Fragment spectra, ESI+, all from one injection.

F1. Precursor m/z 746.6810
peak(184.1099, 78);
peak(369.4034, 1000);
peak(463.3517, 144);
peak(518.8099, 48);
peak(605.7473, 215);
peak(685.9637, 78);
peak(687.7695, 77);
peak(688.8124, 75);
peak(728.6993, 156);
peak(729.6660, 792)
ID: Ion formula probably C51H88NO2+. Much of the strong signal is not assigned to this ion. Retention 30.0 min.

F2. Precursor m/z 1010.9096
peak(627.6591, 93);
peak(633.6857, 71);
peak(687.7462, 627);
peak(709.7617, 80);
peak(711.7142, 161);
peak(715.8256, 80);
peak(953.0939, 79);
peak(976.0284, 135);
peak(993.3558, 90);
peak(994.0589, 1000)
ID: Ion formula probably C65H120NO6+. Much of the strong signal is not assigned to this ion. Retention 30.1 min.

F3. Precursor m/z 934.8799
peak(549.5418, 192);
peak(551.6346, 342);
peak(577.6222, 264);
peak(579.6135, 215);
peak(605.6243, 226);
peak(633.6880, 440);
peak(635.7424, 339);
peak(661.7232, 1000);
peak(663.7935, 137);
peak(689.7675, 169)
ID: C59H116NO6+; most likely C59H112O6 as [M+NH4]+. No structure assigned. Retention 30.6 min.

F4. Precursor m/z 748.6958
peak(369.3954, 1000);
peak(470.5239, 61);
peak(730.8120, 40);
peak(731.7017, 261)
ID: Ion formula probably C51H90NO2+. Estimated probability 0.52. Retention 30.6 min.

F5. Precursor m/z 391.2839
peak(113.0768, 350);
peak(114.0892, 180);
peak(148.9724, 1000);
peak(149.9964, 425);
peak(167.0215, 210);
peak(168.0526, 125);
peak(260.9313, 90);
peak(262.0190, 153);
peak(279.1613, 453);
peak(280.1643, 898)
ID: Ion formula probably C24H39O4+. Much of the strong signal is not assigned to this ion. Retention 30.8 min.

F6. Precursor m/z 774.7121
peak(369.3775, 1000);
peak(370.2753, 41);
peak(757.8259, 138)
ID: Ion formula probably C53H92NO2+. Much of the strong signal is not assigned to this ion. Retention 30.9 min.

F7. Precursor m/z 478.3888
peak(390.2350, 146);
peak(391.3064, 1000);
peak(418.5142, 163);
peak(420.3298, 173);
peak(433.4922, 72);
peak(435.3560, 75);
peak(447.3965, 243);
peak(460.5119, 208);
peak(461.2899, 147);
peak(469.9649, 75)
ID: Ion formula probably C29H52NO4+. Retention 31.1 min.

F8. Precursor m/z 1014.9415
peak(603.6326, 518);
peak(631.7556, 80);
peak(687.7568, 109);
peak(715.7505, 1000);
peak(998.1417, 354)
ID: Ion formula probably C65H124NO6+. Retention 31.2 min.

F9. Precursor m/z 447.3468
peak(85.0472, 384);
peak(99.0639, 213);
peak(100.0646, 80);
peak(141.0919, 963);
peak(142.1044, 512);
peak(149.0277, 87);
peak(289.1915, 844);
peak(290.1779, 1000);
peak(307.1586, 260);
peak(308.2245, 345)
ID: Ion formula probably C28H47O4+. Much of the strong signal is not assigned to this ion. Retention 32.8 min.

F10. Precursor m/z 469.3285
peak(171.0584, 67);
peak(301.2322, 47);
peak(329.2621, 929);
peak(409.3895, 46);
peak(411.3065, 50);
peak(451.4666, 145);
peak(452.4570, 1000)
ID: Ion formula probably C28H46NaO4+. This ion alone may not settle the call. Retention 32.9 min.

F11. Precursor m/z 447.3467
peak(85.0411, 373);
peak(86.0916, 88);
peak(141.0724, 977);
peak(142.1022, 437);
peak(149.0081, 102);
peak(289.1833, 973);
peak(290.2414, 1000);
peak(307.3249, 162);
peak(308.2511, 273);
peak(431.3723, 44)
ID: Ion formula probably C28H47O4+. This scan alone may not settle the call. Much of the strong signal is not assigned to this ion. Retention 33.8 min.

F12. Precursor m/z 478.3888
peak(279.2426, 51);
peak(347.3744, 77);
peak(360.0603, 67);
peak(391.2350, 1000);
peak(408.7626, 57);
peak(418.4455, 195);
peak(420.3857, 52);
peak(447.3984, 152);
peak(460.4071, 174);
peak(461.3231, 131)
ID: Ion formula probably C29H52NO4+. Much of the strong signal is not assigned to this ion. Retention 34.0 min.

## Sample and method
Species: Homo sapiens
Instrument: LTQ Orbitrap Velos
Sample: time: 72 h; material: cultured cells (lipid extract); treatment: vehicle (DMSO); strain: Huh7 cell line; method: positive ion mode lipidomics, LC-MS/MS
Data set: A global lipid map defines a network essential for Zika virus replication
